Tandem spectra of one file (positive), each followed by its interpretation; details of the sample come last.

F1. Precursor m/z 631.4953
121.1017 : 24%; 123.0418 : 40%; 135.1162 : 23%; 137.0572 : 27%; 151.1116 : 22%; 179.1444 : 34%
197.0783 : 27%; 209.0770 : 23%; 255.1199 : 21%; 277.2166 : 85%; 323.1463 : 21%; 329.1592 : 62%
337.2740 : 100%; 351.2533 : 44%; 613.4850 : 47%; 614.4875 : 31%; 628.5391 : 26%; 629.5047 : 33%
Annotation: The ion is C39H67O6+. A better scan would help confirm this. It comes off at 624 s.

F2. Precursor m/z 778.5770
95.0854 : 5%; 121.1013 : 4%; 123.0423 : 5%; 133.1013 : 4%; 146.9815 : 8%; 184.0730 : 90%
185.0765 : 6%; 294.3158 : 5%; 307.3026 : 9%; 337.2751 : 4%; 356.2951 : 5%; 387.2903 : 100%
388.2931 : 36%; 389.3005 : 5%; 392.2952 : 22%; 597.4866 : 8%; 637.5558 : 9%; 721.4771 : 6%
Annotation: Tentative composition C45H81NO7P+. It comes off at 615 s.
Assigned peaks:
95.0854 C7H11+
184.0730 C5H15NO4P+
294.3158 C20H40N+
356.2951 C24H38NO+
387.2903 C25H39O3+
392.2952 C27H38NO+
637.5558 C43H73O3+

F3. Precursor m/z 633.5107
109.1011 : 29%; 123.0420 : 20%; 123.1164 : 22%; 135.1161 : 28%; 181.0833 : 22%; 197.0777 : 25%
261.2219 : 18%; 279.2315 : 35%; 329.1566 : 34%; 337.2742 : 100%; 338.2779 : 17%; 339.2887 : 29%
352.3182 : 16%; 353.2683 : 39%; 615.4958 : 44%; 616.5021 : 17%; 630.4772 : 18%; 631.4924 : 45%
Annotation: Tentatively CCCCCC=CCC=CCCCCCCCC(=O)OCC(COO)OC(=O)CCCCCCCC=CCC=CCCCCC or a related isomer (C39H68O6, [M+H]+). It comes off at 636 s.
Assigned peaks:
109.1011 C8H13+
123.1164 C9H15+
135.1161 C10H15+
261.2219 C18H29O+
279.2315 C18H31O2+
337.2742 C21H37O3+
339.2887 C21H39O3+
353.2683 C21H37O4+
615.4958 C39H67O5+

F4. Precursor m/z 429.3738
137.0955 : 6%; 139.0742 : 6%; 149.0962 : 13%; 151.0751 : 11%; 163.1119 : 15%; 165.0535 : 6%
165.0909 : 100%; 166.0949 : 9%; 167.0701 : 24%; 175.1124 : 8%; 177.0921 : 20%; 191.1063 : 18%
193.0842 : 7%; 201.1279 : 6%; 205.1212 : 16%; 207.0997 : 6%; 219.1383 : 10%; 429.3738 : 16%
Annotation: Tentative composition C29H49O2+. It comes off at 631 s.
Assigned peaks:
137.0955 C9H13O+
139.0742 C8H11O2+
149.0962 C10H13O+
151.0751 C9H11O2+
163.1119 C11H15O+
165.0909 C10H13O2+
175.1124 C12H15O+
191.1063 C12H15O2+
201.1279 C14H17O+
205.1212 C13H17O2+
219.1383 C14H19O2+
429.3738 C29H49O2+ (precursor)
Possible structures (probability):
Cc1c(C)c2c(c(C)c1O)C=CC(C)(CCCC(C)CCCC(C)CCCC(C)C)O2 as [M+H]+ 0.30
Tocopherylquinone, CC1=C(C)C(=O)C(CCC(C)(O)CCCC(C)CCCC(C)CCCC(C)C)=C(C)C1=O as [M+H-H2O]+ 0.07
other 0.63

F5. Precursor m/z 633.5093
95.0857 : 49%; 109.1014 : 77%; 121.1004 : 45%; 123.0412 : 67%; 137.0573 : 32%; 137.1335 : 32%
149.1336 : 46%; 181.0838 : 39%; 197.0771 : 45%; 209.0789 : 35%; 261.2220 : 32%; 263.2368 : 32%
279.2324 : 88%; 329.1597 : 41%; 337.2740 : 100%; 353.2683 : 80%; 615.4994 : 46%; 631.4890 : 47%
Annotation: Tentative composition C39H69O6+. It comes off at 596 s.
Assigned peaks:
95.0857 C7H11+
109.1014 C8H13+
121.1004 C9H13+
261.2220 C18H29O+
263.2368 C18H31O+
279.2324 C18H31O2+
337.2740 C21H37O3+
353.2683 C21H37O4+
615.4994 C39H67O5+

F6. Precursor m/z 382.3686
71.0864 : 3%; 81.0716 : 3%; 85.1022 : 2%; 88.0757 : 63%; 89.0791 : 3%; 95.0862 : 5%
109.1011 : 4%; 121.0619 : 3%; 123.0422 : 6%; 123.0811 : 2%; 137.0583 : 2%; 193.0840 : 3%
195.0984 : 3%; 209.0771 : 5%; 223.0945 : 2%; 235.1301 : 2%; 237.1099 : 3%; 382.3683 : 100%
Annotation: Tentative composition C24H48NO2+. A better scan would help confirm this. It comes off at 608 s.
Assigned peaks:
88.0757 C4H10NO+
95.0862 C7H11+
109.1011 C8H13+
382.3683 C24H48NO2+ (precursor)
Possible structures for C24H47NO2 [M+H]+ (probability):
1-morpholin-4-ylicosan-1-one, CCCCCCCCCCCCCCCCCCCC(=O)N1CCOCC1 0.09
3,7,11,15-tetramethyl-1-morpholin-4-ylhexadecan-1-one, CC(C)CCCC(C)CCCC(C)CCCC(C)CC(=O)N1CCOCC1 0.07
other 0.84

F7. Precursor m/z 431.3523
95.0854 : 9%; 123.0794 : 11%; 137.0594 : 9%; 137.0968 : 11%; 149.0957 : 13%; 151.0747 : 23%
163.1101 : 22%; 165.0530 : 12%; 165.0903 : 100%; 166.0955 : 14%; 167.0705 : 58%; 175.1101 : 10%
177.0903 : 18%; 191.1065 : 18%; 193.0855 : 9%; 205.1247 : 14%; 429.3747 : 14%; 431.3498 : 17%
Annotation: Tentative composition C28H47O3+. A better scan would help confirm this. It comes off at 638 s.
Assigned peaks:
95.0854 C7H11+
137.0594 C8H9O2+
137.0968 C9H13O+
149.0957 C10H13O+
151.0747 C9H11O2+
165.0903 C10H13O2+
167.0705 C9H11O3+
177.0903 C11H13O2+
191.1065 C12H15O2+
193.0855 C11H13O3+
431.3498 C28H47O3+ (precursor)
Possible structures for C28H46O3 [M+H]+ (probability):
CC1=C(C)C2=C(CCC(C)(CCCC(C)CCCC(C)CCCC(C)C)O2)C(=O)C1=O 0.07
CC(=CCC1=C(O)C(C)=C(C)C(=O)C1=O)CCCC(C)CCCC(C)CCCC(C)C 0.04
Cc1c(O)cc2c(c1C)OC(C)(CCCC(C)CCCC(C)CCCC(C)C)CC2=O 0.03
other 0.86

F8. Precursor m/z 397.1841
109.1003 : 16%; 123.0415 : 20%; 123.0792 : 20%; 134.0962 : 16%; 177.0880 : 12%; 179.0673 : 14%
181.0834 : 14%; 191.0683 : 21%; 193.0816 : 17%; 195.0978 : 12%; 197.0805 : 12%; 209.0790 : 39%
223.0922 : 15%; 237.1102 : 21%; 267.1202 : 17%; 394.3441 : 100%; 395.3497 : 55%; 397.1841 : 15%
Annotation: Small ions: 134.0962 C9H12N+, 109.1003 C8H13+. It comes off at 616 s.

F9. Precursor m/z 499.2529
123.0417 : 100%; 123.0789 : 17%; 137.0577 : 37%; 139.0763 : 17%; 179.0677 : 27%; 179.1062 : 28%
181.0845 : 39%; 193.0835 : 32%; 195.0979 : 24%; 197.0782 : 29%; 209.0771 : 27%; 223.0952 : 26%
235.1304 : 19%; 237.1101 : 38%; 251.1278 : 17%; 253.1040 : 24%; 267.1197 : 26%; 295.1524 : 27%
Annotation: Not annotated. It comes off at 616 s.

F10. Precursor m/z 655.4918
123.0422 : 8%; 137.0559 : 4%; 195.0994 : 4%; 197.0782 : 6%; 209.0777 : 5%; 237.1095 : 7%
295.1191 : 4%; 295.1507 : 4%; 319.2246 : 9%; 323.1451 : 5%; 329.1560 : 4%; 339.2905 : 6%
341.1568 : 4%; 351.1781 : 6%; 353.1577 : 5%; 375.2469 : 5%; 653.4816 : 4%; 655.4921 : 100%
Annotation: Tentatively CCCCCC=CCC=CCCCCCCCC(=O)OCC(COO)OC(=O)CCCCCCCC=CCC=CCCCCC or a related isomer (C39H68O6, [M+Na]+). Class: Glycerolipids. Another ion of the same compound would help confirm this. It comes off at 636 s.
Assigned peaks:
195.0994 C9H16NaO3+
197.0782 C8H14NaO4+
237.1095 C11H18NaO4+
295.1507 C14H24NaO5+
323.1451 C15H24NaO6+
339.2905 C21H39O3+
655.4921 C39H68NaO6+ (precursor)

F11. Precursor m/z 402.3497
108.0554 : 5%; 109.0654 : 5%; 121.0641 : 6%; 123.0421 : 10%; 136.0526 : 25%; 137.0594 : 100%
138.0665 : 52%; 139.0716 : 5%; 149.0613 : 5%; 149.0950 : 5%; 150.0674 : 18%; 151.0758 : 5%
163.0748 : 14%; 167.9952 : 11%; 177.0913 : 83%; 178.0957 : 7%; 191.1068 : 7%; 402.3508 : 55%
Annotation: Candidate ion formulas, none certain: C23H49NO2P+ 0.09. Small ions: 151.0758 C9H11O2+. It comes off at 628 s.

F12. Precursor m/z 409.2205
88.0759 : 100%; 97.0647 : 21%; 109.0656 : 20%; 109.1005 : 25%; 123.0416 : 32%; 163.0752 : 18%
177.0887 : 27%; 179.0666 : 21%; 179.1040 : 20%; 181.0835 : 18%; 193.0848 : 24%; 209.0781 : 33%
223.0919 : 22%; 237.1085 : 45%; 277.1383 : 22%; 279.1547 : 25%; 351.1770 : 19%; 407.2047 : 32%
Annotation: C20H34NaO7+; most likely C20H34O7 as [M+Na]+. No structure assigned. A better scan would help confirm this. It comes off at 641 s.
Assigned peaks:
97.0647 C6H9O+
109.1005 C8H13+
163.0752 C10H11O2+
177.0887 C9H14NaO2+
179.0666 C8H12NaO3+
179.1040 C9H16NaO2+
181.0835 C8H14NaO3+
193.0848 C11H13O3+
237.1085 C11H18NaO4+
279.1547 C14H24NaO4+
351.1770 C17H28NaO6+

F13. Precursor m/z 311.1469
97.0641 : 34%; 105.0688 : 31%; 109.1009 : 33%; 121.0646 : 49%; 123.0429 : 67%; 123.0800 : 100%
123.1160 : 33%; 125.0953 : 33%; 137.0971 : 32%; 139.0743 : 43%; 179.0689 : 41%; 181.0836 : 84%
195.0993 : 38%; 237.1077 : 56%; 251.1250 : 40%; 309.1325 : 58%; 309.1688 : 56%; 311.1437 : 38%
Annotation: Tentative composition C14H24NaO6+. A better scan would help confirm this. It comes off at 626 s.
Assigned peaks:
97.0641 C6H9O+
105.0688 C8H9+
109.1009 C8H13+
121.0646 C8H9O+
123.1160 C9H15+
125.0953 C8H13O+
139.0743 C8H11O2+
181.0836 C8H14NaO3+
195.0993 C9H16NaO3+
251.1250 C12H20NaO4+
311.1437 C14H24NaO6+ (precursor)

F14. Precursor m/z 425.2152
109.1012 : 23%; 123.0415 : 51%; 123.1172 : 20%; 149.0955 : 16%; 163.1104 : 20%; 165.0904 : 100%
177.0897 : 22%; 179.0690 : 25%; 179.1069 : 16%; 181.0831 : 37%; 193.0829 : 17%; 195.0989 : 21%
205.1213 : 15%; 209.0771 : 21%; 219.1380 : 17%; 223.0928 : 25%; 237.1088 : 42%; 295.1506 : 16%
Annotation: Tentative composition C20H34NaO8+. A better scan would help confirm this. It comes off at 633 s.
Assigned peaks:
109.1012 C8H13+
123.1172 C9H15+
149.0955 C10H13O+
165.0904 C10H13O2+
179.0690 C10H11O3+
179.1069 C11H15O2+
181.0831 C8H14NaO3+
193.0829 C9H14NaO3+
195.0989 C9H16NaO3+
205.1213 C13H17O2+
219.1380 C14H19O2+
223.0928 C10H16NaO4+
237.1088 C11H18NaO4+
295.1506 C14H24NaO5+

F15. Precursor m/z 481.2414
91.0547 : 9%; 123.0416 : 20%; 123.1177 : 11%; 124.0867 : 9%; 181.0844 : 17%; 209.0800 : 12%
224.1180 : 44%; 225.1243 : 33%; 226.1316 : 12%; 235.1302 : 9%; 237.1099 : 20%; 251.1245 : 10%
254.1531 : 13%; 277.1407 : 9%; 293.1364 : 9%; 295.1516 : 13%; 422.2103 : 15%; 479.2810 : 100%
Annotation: Small ions: 91.0547 C7H7+. It comes off at 654 s.

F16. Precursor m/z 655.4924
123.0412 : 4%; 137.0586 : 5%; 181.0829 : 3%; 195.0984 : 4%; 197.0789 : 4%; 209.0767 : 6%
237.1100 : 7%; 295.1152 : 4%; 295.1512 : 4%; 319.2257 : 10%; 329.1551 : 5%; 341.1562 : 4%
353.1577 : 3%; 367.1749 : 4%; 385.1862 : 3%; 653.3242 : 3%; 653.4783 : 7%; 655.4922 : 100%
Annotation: Tentatively CCCCCC=CCC=CCCCCCCCC(=O)OCC(COO)OC(=O)CCCCCCCC=CCC=CCCCCC or a related isomer (C39H68O6, [M+Na]+). Another ion of the same compound would help confirm this. It comes off at 635 s.
Assigned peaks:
137.0586 C8H9O2+
181.0829 C8H14NaO3+
195.0984 C9H16NaO3+
197.0789 C8H14NaO4+
237.1100 C11H18NaO4+
295.1152 C13H20NaO6+
295.1512 C14H24NaO5+
319.2257 C20H31O3+
655.4922 C39H68NaO6+ (precursor)

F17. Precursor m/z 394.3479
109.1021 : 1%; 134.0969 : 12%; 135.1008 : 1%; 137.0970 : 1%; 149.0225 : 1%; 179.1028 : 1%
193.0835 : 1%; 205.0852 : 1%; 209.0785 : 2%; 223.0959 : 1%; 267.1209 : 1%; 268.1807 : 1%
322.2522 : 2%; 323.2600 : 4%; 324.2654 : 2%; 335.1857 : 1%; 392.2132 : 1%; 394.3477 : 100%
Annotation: [M+H]+ of C28H43N; best candidate, uncertain: DODPA, CC(C)(C)CC(C)(C)c1ccc(Nc2ccc(C(C)(C)CC(C)(C)C)cc2)cc1. It comes off at 619 s.
Assigned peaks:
134.0969 C9H12N+
322.2522 C23H32N+
323.2600 C23H33N+•
394.3477 C28H44N+ (precursor)
Possible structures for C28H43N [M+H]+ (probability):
DODPA, CC(C)(C)CC(C)(C)c1ccc(Nc2ccc(C(C)(C)CC(C)(C)C)cc2)cc1 0.67
CCCCCC(C)(C)c1ccc(Nc2ccc(C(C)(C)CCCCC)cc2)cc1 0.05
other 0.28

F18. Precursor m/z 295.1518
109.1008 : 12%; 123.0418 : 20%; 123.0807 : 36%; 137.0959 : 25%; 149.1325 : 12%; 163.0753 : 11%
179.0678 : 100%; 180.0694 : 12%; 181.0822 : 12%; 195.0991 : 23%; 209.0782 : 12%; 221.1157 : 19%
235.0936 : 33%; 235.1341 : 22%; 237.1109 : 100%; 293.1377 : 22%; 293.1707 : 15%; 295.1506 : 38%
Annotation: Tentative composition C11H23N2O7+. The call may need more than this one scan. It comes off at 621 s.

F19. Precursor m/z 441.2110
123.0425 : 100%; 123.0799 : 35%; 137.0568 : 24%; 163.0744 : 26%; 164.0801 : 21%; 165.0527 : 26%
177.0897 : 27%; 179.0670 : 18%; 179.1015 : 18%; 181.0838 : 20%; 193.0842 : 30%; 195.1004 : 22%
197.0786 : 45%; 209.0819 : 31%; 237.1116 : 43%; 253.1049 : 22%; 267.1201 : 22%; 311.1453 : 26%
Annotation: C20H34NaO9+; most likely C20H34O9 as [M+Na]+. No structure assigned. A better scan would help confirm this. It comes off at 600 s.
Assigned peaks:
137.0568 C6H10NaO2+
163.0744 C10H11O2+
165.0527 C7H10NaO3+
177.0897 C11H13O2+
179.0670 C8H12NaO3+
181.0838 C8H14NaO3+
193.0842 C9H14NaO3+
195.1004 C11H15O3+
197.0786 C8H14NaO4+
237.1116 C13H17O4+
253.1049 C11H18NaO5+
267.1201 C12H20NaO5+
311.1453 C14H24NaO6+

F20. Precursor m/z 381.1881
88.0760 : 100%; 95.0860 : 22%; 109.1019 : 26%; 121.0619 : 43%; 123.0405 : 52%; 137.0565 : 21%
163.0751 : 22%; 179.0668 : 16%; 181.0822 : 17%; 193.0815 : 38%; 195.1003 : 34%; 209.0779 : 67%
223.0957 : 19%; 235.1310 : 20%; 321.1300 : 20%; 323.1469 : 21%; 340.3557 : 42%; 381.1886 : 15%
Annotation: Losses from the precursor: C6H10O4 to 235.1310. Small ions: 109.1019 C8H13+, 95.0860 C7H11+, 88.0760 C4H10NO+. It comes off at 612 s.

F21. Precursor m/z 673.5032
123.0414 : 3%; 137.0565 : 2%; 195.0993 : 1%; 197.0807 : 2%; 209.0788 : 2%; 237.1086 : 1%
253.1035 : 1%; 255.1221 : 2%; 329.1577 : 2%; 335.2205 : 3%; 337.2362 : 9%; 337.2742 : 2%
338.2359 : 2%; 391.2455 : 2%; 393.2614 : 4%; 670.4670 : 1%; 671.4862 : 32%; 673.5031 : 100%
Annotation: Tentative composition C39H70NaO7+. It comes off at 594 s.

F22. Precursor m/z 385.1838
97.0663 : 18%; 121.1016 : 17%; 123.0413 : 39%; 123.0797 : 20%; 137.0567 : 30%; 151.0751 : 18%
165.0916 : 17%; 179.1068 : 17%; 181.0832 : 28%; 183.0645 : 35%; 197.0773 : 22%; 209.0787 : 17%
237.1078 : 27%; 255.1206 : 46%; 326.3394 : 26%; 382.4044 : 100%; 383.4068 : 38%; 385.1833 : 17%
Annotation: Tentative composition C17H30NaO8+. Another ion of the same compound would help confirm this. It comes off at 644 s.
Assigned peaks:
121.1016 C9H13+
137.0567 C6H10NaO2+
151.0751 C9H11O2+
165.0916 C10H13O2+
179.1068 C11H15O2+
181.0832 C8H14NaO3+
183.0645 C9H11O4+
197.0773 C8H14NaO4+
255.1206 C11H20NaO5+
385.1833 C17H30NaO8+ (precursor)

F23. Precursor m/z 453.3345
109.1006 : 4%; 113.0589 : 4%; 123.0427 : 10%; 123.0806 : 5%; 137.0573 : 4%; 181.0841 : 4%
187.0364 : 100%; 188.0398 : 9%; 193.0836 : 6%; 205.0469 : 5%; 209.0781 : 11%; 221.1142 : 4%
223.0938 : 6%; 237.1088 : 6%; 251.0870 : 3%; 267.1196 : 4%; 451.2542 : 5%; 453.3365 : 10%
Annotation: Tentative composition C28H46NaO3+. Another ion of the same compound would help confirm this. It comes off at 634 s.
Assigned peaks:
109.1006 C8H13+
187.0364 C9H8NaO3+
193.0836 C9H14NaO3+
221.1142 C11H18NaO3+
453.3365 C28H46NaO3+ (precursor)

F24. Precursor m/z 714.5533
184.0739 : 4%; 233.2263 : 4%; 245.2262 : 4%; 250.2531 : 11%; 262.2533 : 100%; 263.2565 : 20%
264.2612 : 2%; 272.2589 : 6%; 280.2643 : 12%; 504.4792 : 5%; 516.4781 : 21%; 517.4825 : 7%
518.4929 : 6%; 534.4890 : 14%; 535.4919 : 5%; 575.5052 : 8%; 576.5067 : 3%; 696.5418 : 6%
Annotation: A weak lead: HexCer 34:2;O3, C40H75NO9, [M+H]+. It comes off at 590 s.
Assigned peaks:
233.2263 C17H29+
245.2262 C18H29+
250.2531 C17H32N+
262.2533 C18H32N+
272.2589 C16H34NO2+
280.2643 C18H34NO+
504.4792 C33H62NO2+
516.4781 C34H62NO2+
518.4929 C34H64NO2+
534.4890 C34H64NO3+
575.5052 C37H67O4+
696.5418 C40H74NO8+

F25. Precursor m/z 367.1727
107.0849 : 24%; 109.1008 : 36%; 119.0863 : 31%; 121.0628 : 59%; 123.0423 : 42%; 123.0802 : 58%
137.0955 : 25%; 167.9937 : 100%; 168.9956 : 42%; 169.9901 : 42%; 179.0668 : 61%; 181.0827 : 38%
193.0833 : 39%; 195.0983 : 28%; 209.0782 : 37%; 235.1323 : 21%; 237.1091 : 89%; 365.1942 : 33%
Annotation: Tentative composition C17H28NaO7+. A better scan would help confirm this. It comes off at 648 s.
Assigned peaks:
107.0849 C8H11+
109.1008 C8H13+
121.0628 C6H10NaO+
137.0955 C9H13O+
179.0668 C8H12NaO3+
181.0827 C8H14NaO3+
193.0833 C9H14NaO3+
195.0983 C9H16NaO3+
235.1323 C14H19O3+
237.1091 C11H18NaO4+

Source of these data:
Source given for the study: food metagenome
Mass spectrometer: maXis
Preparation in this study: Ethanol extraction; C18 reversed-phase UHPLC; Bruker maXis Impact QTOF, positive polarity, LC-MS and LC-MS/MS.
Extract: ethanol
Food: Sweted meat empanada
Material: food
Setting: Amazon food
Method: C18 RP-UHPLC, maXis Impact, positive mode
Study: UrbanizationGradient Foods
Keywords: food, amazon
Accession: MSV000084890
